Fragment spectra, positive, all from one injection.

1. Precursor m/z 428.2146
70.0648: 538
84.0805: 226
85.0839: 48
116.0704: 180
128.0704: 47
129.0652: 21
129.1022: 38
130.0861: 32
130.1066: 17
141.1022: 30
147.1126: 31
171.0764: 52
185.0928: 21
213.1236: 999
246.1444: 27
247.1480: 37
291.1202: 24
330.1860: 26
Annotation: Best ion formula, uncertain: C18H30N5O7+. (p = 0.58). Retention time: 1.7 min.
Structure candidates for C18H29N5O7 [M+H]+, most likely first: NC(=O)CCC(NC(=O)C(N)CO)C(=O)N1CCCC1C(=O)N1CCCC1C(=O)O (in silico), p=0.04; CC(O)C(N)C(=O)NC(CC(N)=O)C(=O)N1CCCC1C(=O)N1CCCC1C(=O)O (in silico), p=0.03; NC(=O)CCC(N)C(=O)NC(CO)C(=O)N1CCCC1C(=O)N1CCCC1C(=O)O (in silico), p=0.03; CC(O)C(NC(=O)C(N)CC(N)=O)C(=O)N1CCCC1C(=O)N1CCCC1C(=O)O (in silico), p=0.03; other, p=0.87
Fragment ions: 213.1236 C10H17N2O3+; 171.0764 C7H11N2O3+; 128.0704 C6H10NO2+; 116.0704 C5H10NO2+; 84.0805 C5H10N+; 70.0648 C4H8N+

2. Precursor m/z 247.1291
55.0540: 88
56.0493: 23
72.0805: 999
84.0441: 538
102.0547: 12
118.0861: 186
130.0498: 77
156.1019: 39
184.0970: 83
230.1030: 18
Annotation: [M+H]+ of C10H18N2O5, probably gamma-glutamylvaline, CC(C)C(NC(=O)CCC(N)C(=O)O)C(=O)O. Likely class: Carboxylic acids and derivatives. (p = 0.71). Retention time: 1.7 min.
Structure candidates for C10H18N2O5 [M+H]+, most likely first: gamma-glutamylvaline, CC(C)C(NC(=O)CCC(N)C(=O)O)C(=O)O, p=0.71; 2-amino-5-[[(1S)-1-carboxybutyl]amino]-5-oxopentanoic acid, CCCC(NC(=O)CCC(N)C(=O)O)C(=O)O, p=0.04; other, p=0.25
Fragment ions: 184.0970 C9H14NO3+ (CH5NO2 lost); 130.0498 C5H8NO3+ from *C(=O)CCC(N)C(=O)O; 118.0861 C5H12NO2+ from *NC(C(=O)O)C(C)C; 84.0441 C4H6NO+; 72.0805 C4H10N+ valine immonium; 55.0540 C4H7+

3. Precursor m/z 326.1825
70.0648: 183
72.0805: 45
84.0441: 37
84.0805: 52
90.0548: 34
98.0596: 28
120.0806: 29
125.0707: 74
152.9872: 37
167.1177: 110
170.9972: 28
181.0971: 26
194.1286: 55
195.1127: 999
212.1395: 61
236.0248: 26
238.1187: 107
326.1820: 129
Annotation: C14H24N5O4+; most likely C14H23N5O4 as [M+H]+. No structure assigned. Likely class: Carboxylic acids and derivatives. (p = 0.86). Retention time: 1.8 min.
Fragment ions: 326.1820 precursor; 238.1187 C11H16N3O3+ (C3H8N2O lost); 212.1395 C10H18N3O2+; 195.1127 C10H15N2O2+; 194.1286 C10H16N3O+; 167.1177 C9H15N2O+; 125.0707 C6H9N2O+; 84.0805 C5H10N+; 72.0805 C4H10N+; 70.0648 C4H8N+

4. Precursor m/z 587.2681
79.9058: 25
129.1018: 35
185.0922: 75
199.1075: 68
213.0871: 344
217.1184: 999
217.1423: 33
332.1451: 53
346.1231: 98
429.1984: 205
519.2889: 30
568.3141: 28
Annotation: C24H39N6O11+; most likely C24H38N6O11 as [M+H]+. No structure assigned. A better scan would help confirm this. (p = 0.89). Retention time: 1.8 min.
Structure candidates for C24H38N6O11 [M+H]+, most likely first: CC(C)C(N)C(=O)NC(CCC(=O)O)C(=O)NC(CC(=O)O)C(=O)N1CCCC1C(=O)NC(CCC(N)=O)C(=O)O (in silico), p=0.11; other, p=0.89
Fragment ions: 429.1984 C18H29N4O8+; 332.1451 C13H22N3O7+; 217.1184 C9H17N2O4+; 213.0871 C9H13N2O4+; 199.1075 C9H15N2O3+; 185.0922 C8H13N2O3+

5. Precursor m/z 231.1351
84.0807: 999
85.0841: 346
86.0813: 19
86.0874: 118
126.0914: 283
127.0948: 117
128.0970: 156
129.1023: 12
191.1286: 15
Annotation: [M+H]+ of C10H18N2O4, probably N,N'-Diacetyl-lysine, CC(=O)NCCCCC(NC(C)=O)C(=O)O. (p = 0.75). Retention time: 1.7 min.
Structure candidates for C10H18N2O4 [M+H]+, most likely first: N,N'-Diacetyl-lysine, CC(=O)NCCCCC(NC(C)=O)C(=O)O, p=0.75; other, p=0.25
Fragment ions: 126.0914 C7H12NO+; 84.0807 C5H10N+

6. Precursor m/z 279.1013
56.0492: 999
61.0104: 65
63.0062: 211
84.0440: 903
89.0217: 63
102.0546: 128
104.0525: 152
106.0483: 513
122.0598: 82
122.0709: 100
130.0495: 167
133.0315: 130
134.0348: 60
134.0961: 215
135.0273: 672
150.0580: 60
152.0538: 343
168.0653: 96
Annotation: Likely gamma-Glutamylmethionine, CSCCC(NC(=O)CCC(N)C(=O)O)C(=O)O or a close isomer (C10H18N2O5S, [M+H]+). Likely class: Carboxylic acids and derivatives. (p = 0.77). Retention time: 1.8 min.
Structure candidates for C10H18N2O5S [M+H]+, most likely first: gamma-Glutamylmethionine, CSCCC(NC(=O)CCC(N)C(=O)O)C(=O)O, p=0.13; other, p=0.87
Fragment ions: 168.0653 C8H10NO3+; 150.0580 C5H12NO2S+; 134.0961 C9H12N+; 133.0315 C5H9O2S+; 130.0495 C5H8NO3+; 122.0598 C7H8NO+; 104.0525 C4H10NS+; 102.0546 C4H8NO2+; 84.0440 C4H6NO+; 61.0104 C2H5S+; 56.0492 C3H6N+

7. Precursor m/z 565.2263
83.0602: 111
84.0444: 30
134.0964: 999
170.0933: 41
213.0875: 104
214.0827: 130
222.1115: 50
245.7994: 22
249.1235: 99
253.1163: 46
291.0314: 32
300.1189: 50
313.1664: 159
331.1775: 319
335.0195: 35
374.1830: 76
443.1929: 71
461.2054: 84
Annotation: By mass alone: 134.0964 C9H12N+, 83.0602 C4H7N2+. Retention time: 1.8 min.

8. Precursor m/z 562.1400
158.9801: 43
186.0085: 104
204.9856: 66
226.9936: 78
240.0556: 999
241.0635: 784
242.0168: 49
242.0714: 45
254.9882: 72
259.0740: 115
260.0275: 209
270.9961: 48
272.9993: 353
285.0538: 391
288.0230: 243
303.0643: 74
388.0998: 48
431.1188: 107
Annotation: Not annotated. Retention time: 1.7 min.

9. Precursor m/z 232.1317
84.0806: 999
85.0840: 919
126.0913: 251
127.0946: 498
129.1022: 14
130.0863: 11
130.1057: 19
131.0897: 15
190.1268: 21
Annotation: By mass alone: 126.0913 C7H12NO+, 84.0806 C5H10N+. Retention time: 1.7 min.

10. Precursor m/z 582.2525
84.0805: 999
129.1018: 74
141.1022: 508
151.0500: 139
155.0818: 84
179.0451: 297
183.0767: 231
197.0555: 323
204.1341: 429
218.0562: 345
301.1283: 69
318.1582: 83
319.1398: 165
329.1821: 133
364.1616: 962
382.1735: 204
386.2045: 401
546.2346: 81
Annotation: By mass alone: 155.0818 C7H11N2O2+, 141.1022 C7H13N2O+, 129.1018 C6H13N2O+, 84.0805 C5H10N+. Retention time: 1.7 min.

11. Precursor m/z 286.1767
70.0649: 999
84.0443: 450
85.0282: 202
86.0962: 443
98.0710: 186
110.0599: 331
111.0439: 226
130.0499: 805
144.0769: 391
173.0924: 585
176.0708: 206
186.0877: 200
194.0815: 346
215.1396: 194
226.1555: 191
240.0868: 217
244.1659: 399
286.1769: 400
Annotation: Best ion formula, uncertain: C13H24N3O4+. (p = 0.60). Retention time: 1.8 min.
Structure candidates for C13H23N3O4 [M+H]+, most likely first: Leu-Pro-Gly, CC(C)CC(N)C(=O)N1CCCC1C(=O)NCC(=O)O, p=0.20; Ile-Pro-Gly, CCC(C)C(N)C(=O)N1CCCC1C(=O)NCC(=O)O, p=0.06; other, p=0.74
Fragment ions: 286.1769 precursor; 244.1659 C11H22N3O3+ (C2H2O lost); 226.1555 C11H20N3O2+ (C2H4O2 lost); 215.1396 C10H19N2O3+ (C3H5NO lost); 194.0815 C10H12NO3+ (C3H12N2O lost); 186.0877 C7H12N3O3+; 176.0708 C10H10NO2+; 173.0924 C7H13N2O3+; 144.0769 C5H10N3O2+; 130.0499 C5H8NO3+; 111.0439 C6H7O2+; 110.0599 C6H8NO+; 98.0710 C4H8N3+; 86.0962 C5H12N+; 85.0282 C4H5O2+; 84.0443 C4H6NO+; 70.0649 C4H8N+

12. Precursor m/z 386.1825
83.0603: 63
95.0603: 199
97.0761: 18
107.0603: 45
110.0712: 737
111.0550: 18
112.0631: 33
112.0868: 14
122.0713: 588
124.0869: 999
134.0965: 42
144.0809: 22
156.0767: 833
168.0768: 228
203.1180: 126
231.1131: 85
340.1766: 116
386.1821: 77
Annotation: Best ion formula, uncertain: C19H24N5O4+. (p = 0.83). Retention time: 1.9 min.
Fragment ions: 386.1821 precursor; 340.1766 C18H22N5O2+ (CH2O2 lost); 231.1131 C13H15N2O2+; 203.1180 C12H15N2O+; 168.0768 C7H10N3O2+; 156.0767 C6H10N3O2+; 134.0965 C9H12N+; 124.0869 C6H10N3+; 122.0713 C6H8N3+; 110.0712 C5H8N3+; 107.0603 C6H7N2+; 95.0603 C5H7N2+; 83.0603 C4H7N2+

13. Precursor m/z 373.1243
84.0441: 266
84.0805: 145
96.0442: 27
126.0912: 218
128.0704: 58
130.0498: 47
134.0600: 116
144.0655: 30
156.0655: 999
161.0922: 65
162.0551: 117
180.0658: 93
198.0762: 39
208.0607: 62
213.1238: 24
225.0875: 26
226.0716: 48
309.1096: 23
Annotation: Best ion formula, uncertain: C15H21N2O9+. (p = 0.51). Retention time: 1.8 min.
Fragment ions: 226.0716 C10H12NO5+; 208.0607 C10H10NO4+; 180.0658 C9H10NO3+; 162.0551 C9H8NO2+; 161.0922 C6H13N2O3+; 156.0655 C7H10NO3+; 134.0600 C8H8NO+; 130.0498 C5H8NO3+; 128.0704 C6H10NO2+; 126.0912 C7H12NO+; 84.0805 C5H10N+; 84.0441 C4H6NO+

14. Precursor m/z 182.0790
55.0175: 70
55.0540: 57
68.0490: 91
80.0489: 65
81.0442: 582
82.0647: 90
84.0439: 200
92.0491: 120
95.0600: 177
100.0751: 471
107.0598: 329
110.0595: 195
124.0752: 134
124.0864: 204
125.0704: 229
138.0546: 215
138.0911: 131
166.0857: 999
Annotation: C7H13NNaO3+; most likely C7H13NO3 as [M+Na]+. No structure assigned. Much of the strong signal is not assigned to this ion. Retention time: 1.8 min.

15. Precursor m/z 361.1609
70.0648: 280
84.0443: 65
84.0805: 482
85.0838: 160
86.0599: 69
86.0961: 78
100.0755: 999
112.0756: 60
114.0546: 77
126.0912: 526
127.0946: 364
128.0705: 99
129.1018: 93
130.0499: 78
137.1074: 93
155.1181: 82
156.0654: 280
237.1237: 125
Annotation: Best ion formula, uncertain: C15H25N2O8+. (p = 0.52). Retention time: 1.8 min.
Fragment ions: 237.1237 C12H17N2O3+; 156.0654 C7H10NO3+; 155.1181 C8H15N2O+; 137.1074 C8H13N2+; 130.0499 C5H8NO3+; 128.0705 C6H10NO2+; 126.0912 C7H12NO+; 114.0546 C5H8NO2+; 112.0756 C6H10NO+; 100.0755 C5H10NO+; 86.0961 C5H12N+; 86.0599 C4H8NO+; 84.0805 C5H10N+; 84.0443 C4H6NO+; 70.0648 C4H8N+

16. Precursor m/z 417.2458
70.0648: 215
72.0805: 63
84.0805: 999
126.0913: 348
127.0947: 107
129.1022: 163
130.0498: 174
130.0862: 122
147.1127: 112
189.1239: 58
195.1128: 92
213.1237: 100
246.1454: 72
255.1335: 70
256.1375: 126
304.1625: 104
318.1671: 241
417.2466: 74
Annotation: C17H33N6O6+; most likely C17H32N6O6 as [M+H]+. No structure assigned. (p = 0.89). Retention time: 1.7 min.
Fragment ions: 417.2466 precursor; 255.1335 C12H19N2O4+; 246.1454 C10H20N3O4+; 213.1237 C10H17N2O3+; 195.1128 C10H15N2O2+; 189.1239 C8H17N2O3+; 147.1127 C6H15N2O2+; 130.0862 C6H12NO2+; 130.0498 C5H8NO3+; 129.1022 C6H13N2O+; 126.0913 C7H12NO+; 84.0805 C5H10N+; 72.0805 C4H10N+; 70.0648 C4H8N+

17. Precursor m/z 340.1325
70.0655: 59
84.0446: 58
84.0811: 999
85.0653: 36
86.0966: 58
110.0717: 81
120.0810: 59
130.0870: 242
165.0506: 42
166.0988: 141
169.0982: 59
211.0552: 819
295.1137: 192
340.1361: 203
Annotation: By mass alone: 120.0810 C8H10N+, 110.0717 C5H8N3+, 86.0966 C5H12N+, 84.0811 C5H10N+, 84.0446 C4H6NO+, 70.0655 C4H8N+. Retention time: 1.7 min.

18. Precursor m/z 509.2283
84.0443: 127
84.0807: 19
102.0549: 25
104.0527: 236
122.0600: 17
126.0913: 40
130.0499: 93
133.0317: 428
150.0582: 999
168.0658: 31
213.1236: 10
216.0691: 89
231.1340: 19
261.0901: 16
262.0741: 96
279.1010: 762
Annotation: By mass alone: 130.0499 C5H8NO3+, 84.0443 C4H6NO+. Retention time: 1.7 min.

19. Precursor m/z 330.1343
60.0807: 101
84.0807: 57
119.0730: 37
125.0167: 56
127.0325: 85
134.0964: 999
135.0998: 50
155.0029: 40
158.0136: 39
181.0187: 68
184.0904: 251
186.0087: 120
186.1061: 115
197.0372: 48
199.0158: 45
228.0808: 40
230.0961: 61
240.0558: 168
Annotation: C18H20NO5+; most likely C18H19NO5 as [M+H]+. No structure assigned. A better scan would help confirm this. (p = 0.81). Retention time: 1.7 min.
Fragment ions: 230.0961 C17H12N+; 134.0964 C9H12N+; 84.0807 C5H10N+; 60.0807 C3H10N+

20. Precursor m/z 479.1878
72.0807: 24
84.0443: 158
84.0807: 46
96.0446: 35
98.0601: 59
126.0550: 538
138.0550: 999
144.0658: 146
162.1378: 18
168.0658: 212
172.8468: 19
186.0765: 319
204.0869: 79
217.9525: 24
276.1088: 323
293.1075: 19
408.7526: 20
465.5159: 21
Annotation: Likely (NAG)(NAM)-None, CC(=O)NC1C(OC2C(CO)OC(O)C(NC(C)=O)C2OC(C)C(=O)O)OC(CO)C(O)C1O or a close isomer (C19H32N2O13, [M+H-H2O]+). Likely class: Organooxygen compounds. (p = 0.80). Retention time: 1.7 min.
Structure candidates, most likely first: (NAG)(NAM)-None, CC(=O)NC1C(OC2C(CO)OC(O)C(NC(C)=O)C2OC(C)C(=O)O)OC(CO)C(O)C1O as [M+H-H2O]+, p=0.47; (NAG)(anNAM)-None, CC(=O)NC1C(OC2C3COC(O3)C(NC(C)=O)C2OC(C)C(=O)O)OC(CO)C(O)C1O as [M+H]+, p=0.07; beta-MurNAc-(1->4)-GlcpNAc, CC(=O)NC1C(O)OC(CO)C(OC2OC(CO)C(O)C(OC(C)C(=O)O)C2NC(C)=O)C1O as [M+H-H2O]+, p=0.07; CC(=O)NC1C(OC(=O)C(C)OC2C(O)C(CO)OC(O)C2NC(C)=O)OC(CO)C(O)C1O as [M+H-H2O]+, p=0.03; other, p=0.36
Fragment ions: 204.0869 C8H14NO5+; 186.0765 C8H12NO4+; 168.0658 C8H10NO3+; 144.0658 C6H10NO3+; 138.0550 C7H8NO2+; 126.0550 C6H8NO2+; 98.0601 C5H8NO+; 84.0807 C5H10N+; 84.0443 C4H6NO+

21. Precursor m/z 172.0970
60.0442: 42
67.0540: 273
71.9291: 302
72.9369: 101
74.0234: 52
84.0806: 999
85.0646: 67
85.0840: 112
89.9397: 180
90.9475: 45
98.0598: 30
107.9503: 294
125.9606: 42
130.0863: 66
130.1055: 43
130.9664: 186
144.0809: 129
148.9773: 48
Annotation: The ion is C8H14NO3+. Much of the strong signal is not assigned to this ion. Retention time: 1.8 min.

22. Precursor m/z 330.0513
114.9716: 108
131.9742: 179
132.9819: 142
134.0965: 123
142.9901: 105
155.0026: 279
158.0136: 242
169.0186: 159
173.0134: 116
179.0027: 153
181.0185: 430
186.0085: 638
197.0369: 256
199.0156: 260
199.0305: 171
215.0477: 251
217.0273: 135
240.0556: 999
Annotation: Unassigned. Retention time: 1.7 min.

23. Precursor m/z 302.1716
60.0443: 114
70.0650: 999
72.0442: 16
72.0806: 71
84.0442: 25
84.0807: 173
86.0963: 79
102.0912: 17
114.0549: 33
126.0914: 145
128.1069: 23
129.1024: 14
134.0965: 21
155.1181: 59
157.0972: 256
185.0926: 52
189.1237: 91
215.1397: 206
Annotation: Likely Ser-Pro-Val, CC(C)C(NC(=O)C1CCCN1C(=O)C(N)CO)C(=O)O or a close isomer (C13H23N3O5, [M+H]+). Likely class: Carboxylic acids and derivatives. (p = 0.71). Retention time: 1.8 min.
Structure candidates for C13H23N3O5 [M+H]+, most likely first: Ser-Pro-Val, CC(C)C(NC(=O)C1CCCN1C(=O)C(N)CO)C(=O)O, p=0.71; other, p=0.29
Fragment ions: 215.1397 C10H19N2O3+ (C3H5NO2 lost); 189.1237 C8H17N2O3+; 185.0926 C8H13N2O3+; 157.0972 C7H13N2O2+; 155.1181 C8H15N2O+; 126.0914 C7H12NO+; 86.0963 C5H12N+; 84.0807 C5H10N+; 72.0806 C4H10N+; 70.0650 C4H8N+; 60.0443 C2H6NO+

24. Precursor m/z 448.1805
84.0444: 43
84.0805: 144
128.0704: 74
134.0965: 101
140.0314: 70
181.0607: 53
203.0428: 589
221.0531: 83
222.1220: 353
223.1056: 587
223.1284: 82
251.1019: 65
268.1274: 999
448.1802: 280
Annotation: Best ion formula, uncertain: C18H27N5NaO7+. This ion alone may not settle the call. (p = 0.51). Retention time: 1.8 min.
Fragment ions: 448.1802 precursor; 268.1274 C10H19N3NaO4+; 251.1019 C12H15N2O4+; 223.1284 C8H19N2O5+; 223.1056 C9H16N2NaO3+; 222.1220 C9H17N3NaO2+; 221.0531 C8H10N2NaO4+; 203.0428 C8H8N2NaO3+; 181.0607 C8H9N2O3+; 140.0314 C4H7NNaO3+; 134.0965 C9H12N+; 128.0704 C6H10NO2+; 84.0805 C5H10N+; 84.0444 C4H6NO+

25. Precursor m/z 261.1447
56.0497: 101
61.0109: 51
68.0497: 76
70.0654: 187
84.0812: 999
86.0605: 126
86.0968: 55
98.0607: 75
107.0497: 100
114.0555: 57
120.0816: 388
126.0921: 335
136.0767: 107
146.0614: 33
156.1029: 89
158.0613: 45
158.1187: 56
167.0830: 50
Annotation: C11H21N2O5+; most likely C11H20N2O5 as [M+H]+. No structure assigned. Likely class: Carboxylic acids and derivatives. (p = 0.86). Retention time: 1.8 min.
Fragment ions: 126.0921 C7H12NO+; 120.0816 C8H10N+; 114.0555 C5H8NO2+; 107.0497 C7H7O+; 98.0607 C5H8NO+; 86.0968 C5H12N+; 86.0605 C4H8NO+; 84.0812 C5H10N+; 70.0654 C4H8N+; 68.0497 C4H6N+; 56.0497 C3H6N+

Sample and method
Organism: Amycolatopsis japonicum
Mass spectrometer: Orbitrap ID-X
Preparation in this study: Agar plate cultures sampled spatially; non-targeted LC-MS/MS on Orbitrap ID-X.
Setting: agar plate
Genotype: EDDS gene deletion mutant
Data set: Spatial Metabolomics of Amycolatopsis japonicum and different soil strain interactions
